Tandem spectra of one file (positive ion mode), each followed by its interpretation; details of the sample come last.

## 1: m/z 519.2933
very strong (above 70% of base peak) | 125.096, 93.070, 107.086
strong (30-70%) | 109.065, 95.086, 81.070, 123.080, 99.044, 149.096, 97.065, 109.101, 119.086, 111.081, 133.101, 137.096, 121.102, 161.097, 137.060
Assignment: C27H44NaO8+; most likely C27H44O8 as [M+Na]+. No structure assigned. Confidence 0.76. Retention 4.6 min.
Annotated peaks: m/z 81.070 C6H9+ | m/z 93.070 C7H9+ | m/z 95.086 C7H11+ | m/z 97.065 C6H9O+ | m/z 99.044 C5H7O2+ | m/z 107.086 C8H11+ | m/z 109.065 C7H9O+ | m/z 109.101 C8H13+ | m/z 111.081 C7H11O+ | m/z 119.086 C9H11+ | m/z 137.060 C8H9O2+ | m/z 137.096 C9H13O+ | m/z 149.096 C10H13O+ | m/z 161.097 C11H13O+
Structure candidates for C27H44O8 [M+Na]+, most likely first: muristerone a, CC(C)CCC(O)C(C)(O)C1CCC2(O)C3=CC(=O)C4(O)CC(O)C(O)CC4(C)C3C(O)CC12C: 0.07 | CC(C)(O)CCC(O)C(C)(O)C1CCC2(O)C3=CC(=O)C4(O)CC(O)C(O)CC4(C)C3CCC12C: 0.06 | Turkesterone, CC(C)(O)CCC(O)C(C)(O)C1CCC2(O)C3=CC(=O)C4CC(O)C(O)CC4(C)C3C(O)CC12C: 0.06 | other: 0.81

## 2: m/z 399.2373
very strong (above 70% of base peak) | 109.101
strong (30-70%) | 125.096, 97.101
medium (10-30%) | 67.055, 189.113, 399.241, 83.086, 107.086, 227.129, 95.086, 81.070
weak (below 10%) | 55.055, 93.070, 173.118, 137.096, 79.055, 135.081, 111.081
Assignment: C21H35O7+; most likely C21H34O7 as [M+H]+. No structure assigned. Confidence 0.72. Retention 4.7 min.
Annotated peaks: m/z 55.055 C4H7+ | m/z 67.055 C5H7+ | m/z 79.055 C6H7+ | m/z 81.070 C6H9+ | m/z 83.086 C6H11+ | m/z 93.070 C7H9+ | m/z 95.086 C7H11+ | m/z 97.101 C7H13+ | m/z 107.086 C8H11+ | m/z 109.101 C8H13+ | m/z 111.081 C7H11O+ | m/z 137.096 C9H13O+ | m/z 173.118 C9H17O3+ | m/z 189.113 C9H17O4+ | m/z 227.129 C12H19O4+ | m/z 399.241 C21H35O7+ precursor

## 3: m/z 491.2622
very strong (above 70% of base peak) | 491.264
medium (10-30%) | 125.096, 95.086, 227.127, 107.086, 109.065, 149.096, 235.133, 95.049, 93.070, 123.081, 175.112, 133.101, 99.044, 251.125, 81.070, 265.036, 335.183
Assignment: Tentative composition C25H40NaO8+. Confidence 0.59. Retention 4.6 min.
Annotated peaks: m/z 81.070 C6H9+ | m/z 93.070 C7H9+ | m/z 95.049 C6H7O+ | m/z 95.086 C7H11+ | m/z 99.044 C5H7O2+ | m/z 107.086 C8H11+ | m/z 109.065 C7H9O+ | m/z 149.096 C10H13O+ | m/z 175.112 C12H15O+ | m/z 227.127 C12H19O4+ | m/z 235.133 C14H19O3+ | m/z 251.125 C12H20NaO4+ | m/z 335.183 C17H28NaO5+ | m/z 491.264 C25H40NaO8+ precursor

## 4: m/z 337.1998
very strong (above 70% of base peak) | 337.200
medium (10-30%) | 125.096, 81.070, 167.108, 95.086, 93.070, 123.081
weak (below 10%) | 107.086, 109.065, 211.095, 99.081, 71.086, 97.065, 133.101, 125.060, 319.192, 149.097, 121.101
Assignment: Tentative composition C19H29O5+. A better scan would help confirm this. Confidence 0.64. Retention 4.7 min.
Annotated peaks: m/z 71.086 C5H11+ | m/z 81.070 C6H9+ | m/z 93.070 C7H9+ | m/z 95.086 C7H11+ | m/z 97.065 C6H9O+ | m/z 99.081 C6H11O+ | m/z 107.086 C8H11+ | m/z 109.065 C7H9O+ | m/z 125.060 C7H9O2+ | m/z 149.097 C10H13O+ | m/z 167.108 C10H15O2+ | m/z 319.192 C19H27O4+ loss of H2O | m/z 337.200 C19H29O5+ precursor
Structure candidates for C19H28O5 [M+H]+, most likely first: COC(=O)CC1CCC2(CC1)OOC1(O2)C2CC3CC(C2)CC1C3: 0.16 | COC(=O)CC1CCCC2(C1)OOC1(O2)C2CC3CC(C2)CC1C3: 0.04 | other: 0.80

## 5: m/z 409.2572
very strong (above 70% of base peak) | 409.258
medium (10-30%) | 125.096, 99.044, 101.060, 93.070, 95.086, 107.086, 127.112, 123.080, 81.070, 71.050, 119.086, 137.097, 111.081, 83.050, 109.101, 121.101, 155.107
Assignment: Tentative composition C23H37O6+. Another ion of the same compound would help confirm this. Confidence 0.70. Retention 4.7 min.
Annotated peaks: m/z 71.050 C4H7O+ | m/z 81.070 C6H9+ | m/z 83.050 C5H7O+ | m/z 93.070 C7H9+ | m/z 95.086 C7H11+ | m/z 99.044 C5H7O2+ | m/z 101.060 C5H9O2+ | m/z 107.086 C8H11+ | m/z 109.101 C8H13+ | m/z 111.081 C7H11O+ | m/z 119.086 C9H11+ | m/z 127.112 C8H15O+ | m/z 137.097 C9H13O+ | m/z 155.107 C9H15O2+ | m/z 409.258 C23H37O6+ precursor

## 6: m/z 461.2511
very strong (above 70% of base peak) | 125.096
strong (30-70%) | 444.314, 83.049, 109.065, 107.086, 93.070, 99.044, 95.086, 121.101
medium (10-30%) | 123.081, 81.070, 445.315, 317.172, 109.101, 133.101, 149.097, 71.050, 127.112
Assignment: Tentative composition C26H37O7+. A better scan would help confirm this. Confidence 0.73. Retention 4.7 min.
Annotated peaks: m/z 71.050 C4H7O+ | m/z 81.070 C6H9+ | m/z 83.049 C5H7O+ | m/z 93.070 C7H9+ | m/z 95.086 C7H11+ | m/z 99.044 C5H7O2+ | m/z 107.086 C8H11+ | m/z 109.065 C7H9O+ | m/z 109.101 C8H13+ | m/z 127.112 C8H15O+ | m/z 149.097 C10H13O+

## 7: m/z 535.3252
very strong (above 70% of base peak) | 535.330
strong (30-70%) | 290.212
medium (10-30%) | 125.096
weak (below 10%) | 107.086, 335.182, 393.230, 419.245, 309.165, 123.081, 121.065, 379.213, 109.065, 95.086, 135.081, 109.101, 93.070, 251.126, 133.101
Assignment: Fragments with one fitting formula: 121.065 C8H9O+, 109.101 C8H13+, 109.065 C7H9O+, 107.086 C8H11+, 95.086 C7H11+, 93.070 C7H9+. No confident formula. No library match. Retention 4.7 min.

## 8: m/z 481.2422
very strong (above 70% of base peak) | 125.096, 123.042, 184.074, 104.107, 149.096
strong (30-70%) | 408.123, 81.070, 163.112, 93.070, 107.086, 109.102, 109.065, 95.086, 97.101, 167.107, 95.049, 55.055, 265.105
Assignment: Fragments with one fitting formula: 163.112 C11H15O+, 149.096 C10H13O+, 109.102 C8H13+, 109.065 C7H9O+, 107.086 C8H11+, 104.107 C5H14NO+, 97.101 C7H13+, 95.086 C7H11+, 95.049 C6H7O+, 93.070 C7H9+, 81.070 C6H9+, 55.055 C4H7+. Possible markers: 104.107 (choline). No confident formula. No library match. Retention 4.6 min.

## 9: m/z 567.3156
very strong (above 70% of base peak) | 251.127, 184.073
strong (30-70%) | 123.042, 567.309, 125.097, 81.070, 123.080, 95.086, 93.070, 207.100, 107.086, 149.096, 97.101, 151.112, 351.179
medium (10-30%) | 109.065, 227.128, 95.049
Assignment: Fragments with one fitting formula: 151.112 C10H15O+, 149.096 C10H13O+, 109.065 C7H9O+, 107.086 C8H11+, 97.101 C7H13+, 95.086 C7H11+, 95.049 C6H7O+, 93.070 C7H9+, 81.070 C6H9+. No confident formula. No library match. Retention 4.7 min.

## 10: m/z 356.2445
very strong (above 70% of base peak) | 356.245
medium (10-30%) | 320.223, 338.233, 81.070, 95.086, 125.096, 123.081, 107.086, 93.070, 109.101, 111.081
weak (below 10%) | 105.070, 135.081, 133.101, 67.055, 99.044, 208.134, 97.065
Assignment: Tentative composition C19H34NO5+. Confidence 0.63. Retention 4.6 min.
Annotated peaks: m/z 67.055 C5H7+ | m/z 81.070 C6H9+ | m/z 93.070 C7H9+ | m/z 95.086 C7H11+ | m/z 97.065 C6H9O+ | m/z 99.044 C5H7O2+ | m/z 105.070 C8H9+ | m/z 107.086 C8H11+ | m/z 109.101 C8H13+ | m/z 111.081 C7H11O+ | m/z 208.134 C12H18NO2+ | m/z 320.223 C19H30NO3+ loss of 2 H2O | m/z 338.233 C19H32NO4+ loss of H2O | m/z 356.245 C19H34NO5+ precursor

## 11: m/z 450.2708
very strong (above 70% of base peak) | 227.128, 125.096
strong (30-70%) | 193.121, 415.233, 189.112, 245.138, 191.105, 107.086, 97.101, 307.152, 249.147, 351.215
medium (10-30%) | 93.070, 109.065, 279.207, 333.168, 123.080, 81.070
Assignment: Tentative composition C21H40NO9+. Retention 4.6 min.
Annotated peaks: m/z 81.070 C6H9+ | m/z 93.070 C7H9+ | m/z 97.101 C7H13+ | m/z 107.086 C8H11+ | m/z 109.065 C7H9O+ | m/z 189.112 C9H17O4+ | m/z 227.128 C12H19O4+ | m/z 245.138 C12H21O5+ | m/z 415.233 C21H35O8+ loss of H2O + NH3

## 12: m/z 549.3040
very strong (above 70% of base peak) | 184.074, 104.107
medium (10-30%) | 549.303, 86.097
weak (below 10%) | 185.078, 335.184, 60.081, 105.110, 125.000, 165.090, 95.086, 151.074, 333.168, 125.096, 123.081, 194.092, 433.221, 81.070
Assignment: Fragments with one fitting formula: 104.107 C5H14NO+, 95.086 C7H11+, 86.097 C5H12N+, 60.081 C3H10N+. Possible markers: 104.107 (choline). No confident formula. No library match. Retention 4.6 min.

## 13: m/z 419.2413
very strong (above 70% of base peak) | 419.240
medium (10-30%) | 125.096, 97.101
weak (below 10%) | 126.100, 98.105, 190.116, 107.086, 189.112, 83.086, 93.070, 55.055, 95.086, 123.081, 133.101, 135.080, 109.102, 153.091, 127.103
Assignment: Tentative composition C22H36NaO6+. Confidence 0.63. Retention 4.6 min.
Annotated peaks: m/z 55.055 C4H7+ | m/z 83.086 C6H11+ | m/z 93.070 C7H9+ | m/z 95.086 C7H11+ | m/z 97.101 C7H13+ | m/z 107.086 C8H11+ | m/z 109.102 C8H13+ | m/z 153.091 C9H13O2+ | m/z 189.112 C9H17O4+ | m/z 419.240 C22H36NaO6+ precursor

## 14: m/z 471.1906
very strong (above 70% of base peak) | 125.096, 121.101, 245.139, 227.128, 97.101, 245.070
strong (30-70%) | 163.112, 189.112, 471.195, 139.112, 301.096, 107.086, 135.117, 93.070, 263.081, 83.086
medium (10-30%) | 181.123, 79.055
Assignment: Fragments with one fitting formula: 163.112 C11H15O+, 139.112 C9H15O+, 135.117 C10H15+, 107.086 C8H11+, 97.101 C7H13+, 93.070 C7H9+, 83.086 C6H11+, 79.055 C6H7+. Tentative formulas, best first: C28H27N2O5+ (94% of fragment height); C20H31N4O7S+ (100% of fragment height). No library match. Retention 4.6 min.

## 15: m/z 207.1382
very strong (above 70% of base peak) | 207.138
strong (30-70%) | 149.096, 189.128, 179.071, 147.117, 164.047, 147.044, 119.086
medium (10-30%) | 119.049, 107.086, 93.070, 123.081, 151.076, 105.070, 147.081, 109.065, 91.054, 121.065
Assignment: C13H19O2+; most likely C13H18O2 as [M+H]+. No structure assigned. Confidence 0.77. Retention 4.6 min.
Annotated peaks: m/z 91.054 C7H7+ | m/z 93.070 C7H9+ | m/z 105.070 C8H9+ | m/z 107.086 C8H11+ | m/z 109.065 C7H9O+ loss of C6H10O | m/z 119.049 C8H7O+ loss of C5H12O | m/z 119.086 C9H11+ loss of C4H8O2 | m/z 121.065 C8H9O+ loss of C5H10O | m/z 147.081 C10H11O+ loss of C3H8O | m/z 147.117 C11H15+ loss of C2H4O2 | m/z 149.096 C10H13O+ loss of C3H6O | m/z 151.076 C9H11O2+ loss of C4H8 | m/z 189.128 C13H17O+ loss of H2O | m/z 207.138 C13H19O2+ precursor
Structure candidates for C13H18O2 [M+H]+, most likely first: 4-Oxo-b-ionone, CC(=O)C=CC1=C(C)C(=O)CCC1(C)C: 0.07 | CC1=CCC2(O1)C(C)=CC(=O)CC2(C)C: 0.06 | 3,5,5-trimethyl-4-[(E)-3-oxobut-1-enyl]cyclohex-3-en-1-one, CC(=O)C=CC1=C(C)CC(=O)CC1(C)C: 0.05 | other: 0.82

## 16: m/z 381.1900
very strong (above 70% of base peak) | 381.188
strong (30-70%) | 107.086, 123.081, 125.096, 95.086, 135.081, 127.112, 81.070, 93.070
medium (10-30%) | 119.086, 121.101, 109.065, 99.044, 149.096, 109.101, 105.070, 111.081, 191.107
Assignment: C18H30NaO7+; most likely C18H30O7 as [M+Na]+. No structure assigned. A better scan would help confirm this. Confidence 0.88. Retention 4.7 min.
Annotated peaks: m/z 81.070 C6H9+ | m/z 93.070 C7H9+ | m/z 95.086 C7H11+ | m/z 99.044 C5H7O2+ | m/z 105.070 C8H9+ | m/z 107.086 C8H11+ | m/z 109.065 C7H9O+ | m/z 109.101 C8H13+ | m/z 111.081 C7H11O+ | m/z 119.086 C9H11+ | m/z 127.112 C8H15O+ | m/z 149.096 C10H13O+ | m/z 191.107 C12H15O2+ | m/z 381.188 C18H30NaO7+ precursor

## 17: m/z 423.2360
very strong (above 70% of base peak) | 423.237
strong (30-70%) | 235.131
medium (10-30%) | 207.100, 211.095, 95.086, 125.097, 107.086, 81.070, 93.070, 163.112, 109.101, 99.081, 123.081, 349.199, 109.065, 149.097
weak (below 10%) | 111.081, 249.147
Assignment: C21H36NaO7+; most likely C21H36O7 as [M+Na]+. No structure assigned. A better scan would help confirm this. Confidence 0.85. Retention 4.7 min.
Annotated peaks: m/z 81.070 C6H9+ | m/z 93.070 C7H9+ | m/z 95.086 C7H11+ | m/z 99.081 C6H11O+ | m/z 107.086 C8H11+ | m/z 109.065 C7H9O+ | m/z 109.101 C8H13+ | m/z 111.081 C7H11O+ | m/z 149.097 C10H13O+ | m/z 163.112 C11H15O+ | m/z 207.100 C10H16NaO3+ | m/z 211.095 C9H16NaO4+ | m/z 235.131 C12H20NaO3+ | m/z 249.147 C13H22NaO3+ | m/z 349.199 C18H30NaO5+ loss of C3H6O2 | m/z 423.237 C21H36NaO7+ precursor

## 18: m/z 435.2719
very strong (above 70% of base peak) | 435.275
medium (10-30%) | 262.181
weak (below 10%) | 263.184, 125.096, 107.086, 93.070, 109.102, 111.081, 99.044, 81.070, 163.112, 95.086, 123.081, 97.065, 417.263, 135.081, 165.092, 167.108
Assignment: Composition C23H40NaO6+; not identified further. Another ion of the same compound would help confirm this. Retention 4.7 min.

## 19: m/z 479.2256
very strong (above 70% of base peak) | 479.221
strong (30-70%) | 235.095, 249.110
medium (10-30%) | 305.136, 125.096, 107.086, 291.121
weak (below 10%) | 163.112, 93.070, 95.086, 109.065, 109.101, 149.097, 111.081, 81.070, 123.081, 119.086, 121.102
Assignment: Fragments with one fitting formula: 163.112 C11H15O+, 149.097 C10H13O+, 119.086 C9H11+, 111.081 C7H11O+, 109.101 C8H13+, 109.065 C7H9O+, 107.086 C8H11+, 95.086 C7H11+, 93.070 C7H9+, 81.070 C6H9+. Tentative formulas, best first: C23H36NaO9+ (100% of fragment height). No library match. Retention 4.7 min.

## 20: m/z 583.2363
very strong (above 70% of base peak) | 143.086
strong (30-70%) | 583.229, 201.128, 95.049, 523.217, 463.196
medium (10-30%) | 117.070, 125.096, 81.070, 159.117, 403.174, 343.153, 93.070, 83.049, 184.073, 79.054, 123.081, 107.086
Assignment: Neutral losses: C2H4O2 to 523.217, C6H12O6 to 403.174. Fragments with one fitting formula: 159.117 C12H15+, 143.086 C11H11+, 117.070 C9H9+, 107.086 C8H11+, 95.049 C6H7O+, 93.070 C7H9+, 83.049 C5H7O+, 81.070 C6H9+, 79.054 C6H7+. No confident formula. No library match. Retention 4.8 min.

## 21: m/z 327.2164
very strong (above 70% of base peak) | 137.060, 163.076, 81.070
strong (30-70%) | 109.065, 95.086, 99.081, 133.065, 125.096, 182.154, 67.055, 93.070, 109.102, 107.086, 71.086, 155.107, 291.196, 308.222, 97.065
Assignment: C18H31O5+; most likely C18H30O5 as [M+H]+. No structure assigned. Confidence 0.76. Retention 4.7 min.
Annotated peaks: m/z 67.055 C5H7+ | m/z 71.086 C5H11+ | m/z 81.070 C6H9+ | m/z 93.070 C7H9+ | m/z 95.086 C7H11+ | m/z 97.065 C6H9O+ | m/z 99.081 C6H11O+ | m/z 107.086 C8H11+ | m/z 109.065 C7H9O+ | m/z 109.102 C8H13+ | m/z 133.065 C9H9O+ | m/z 137.060 C8H9O2+ | m/z 155.107 C9H15O2+ | m/z 163.076 C10H11O2+ | m/z 291.196 C18H27O3+ loss of 2 H2O

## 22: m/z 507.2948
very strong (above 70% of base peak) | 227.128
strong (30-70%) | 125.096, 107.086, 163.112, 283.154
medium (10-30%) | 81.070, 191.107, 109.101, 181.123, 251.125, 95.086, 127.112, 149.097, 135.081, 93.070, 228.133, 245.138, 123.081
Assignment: Tentative formulas, best first: C28H43O8+ (91% of fragment height). If C28H43O8+: fragments: 283.154 C15H23O5+, 245.138 C12H21O5+, 227.128 C12H19O4+, 191.107 C12H15O2+, 181.123 C11H17O2+, 163.112 C11H15O+, 149.097 C10H13O+, 127.112 C8H15O+, 109.101 C8H13+, 107.086 C8H11+, 95.086 C7H11+, 93.070 C7H9+, 81.070 C6H9+. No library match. Retention 4.7 min.

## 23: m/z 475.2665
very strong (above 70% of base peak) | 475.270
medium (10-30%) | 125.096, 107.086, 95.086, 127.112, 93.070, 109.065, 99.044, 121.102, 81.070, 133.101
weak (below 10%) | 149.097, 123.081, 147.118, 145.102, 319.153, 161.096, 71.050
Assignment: Tentative composition C25H40NaO7+. Another ion of the same compound would help confirm this. Confidence 0.57. Retention 4.7 min.
Annotated peaks: m/z 71.050 C4H7O+ | m/z 81.070 C6H9+ | m/z 93.070 C7H9+ | m/z 95.086 C7H11+ | m/z 99.044 C5H7O2+ | m/z 107.086 C8H11+ | m/z 109.065 C7H9O+ | m/z 127.112 C8H15O+ | m/z 145.102 C11H13+ | m/z 147.118 C11H15+ | m/z 149.097 C10H13O+ | m/z 161.096 C11H13O+ | m/z 475.270 C25H40NaO7+ precursor

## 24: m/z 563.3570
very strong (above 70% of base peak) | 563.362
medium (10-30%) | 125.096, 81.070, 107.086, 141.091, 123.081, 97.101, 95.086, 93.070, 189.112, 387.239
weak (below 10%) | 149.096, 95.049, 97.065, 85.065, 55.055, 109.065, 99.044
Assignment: Tentative composition C32H51O8+. A better scan would help confirm this. Confidence 0.68. Retention 4.7 min.
Annotated peaks: m/z 55.055 C4H7+ | m/z 81.070 C6H9+ | m/z 85.065 C5H9O+ | m/z 93.070 C7H9+ | m/z 95.049 C6H7O+ | m/z 95.086 C7H11+ | m/z 97.065 C6H9O+ | m/z 97.101 C7H13+ | m/z 99.044 C5H7O2+ | m/z 107.086 C8H11+ | m/z 109.065 C7H9O+ | m/z 141.091 C8H13O2+ | m/z 149.096 C10H13O+ | m/z 189.112 C9H17O4+ | m/z 387.239 C20H35O7+ | m/z 563.362 C32H51O8+ precursor

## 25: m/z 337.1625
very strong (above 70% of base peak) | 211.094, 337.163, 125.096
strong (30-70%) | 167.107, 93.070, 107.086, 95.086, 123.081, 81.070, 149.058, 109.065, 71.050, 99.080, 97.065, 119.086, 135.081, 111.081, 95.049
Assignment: Tentative composition C16H26NaO6+. Confidence 0.69. Retention 4.7 min.
Annotated peaks: m/z 71.050 C4H7O+ | m/z 81.070 C6H9+ | m/z 93.070 C7H9+ | m/z 95.049 C6H7O+ | m/z 95.086 C7H11+ | m/z 97.065 C6H9O+ | m/z 99.080 C6H11O+ | m/z 107.086 C8H11+ | m/z 109.065 C7H9O+ | m/z 111.081 C7H11O+ | m/z 119.086 C9H11+ | m/z 149.058 C7H10NaO2+ | m/z 167.107 C10H15O2+ | m/z 211.094 C9H16NaO4+ | m/z 337.163 C16H26NaO6+ precursor

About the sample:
Instrument: Q Exactive
Method: C18 RP-UHPLC Q Exactive positive
Run type: blank
Title: Mass Spectrometric Assessment of Swabs Used for Sample Collection
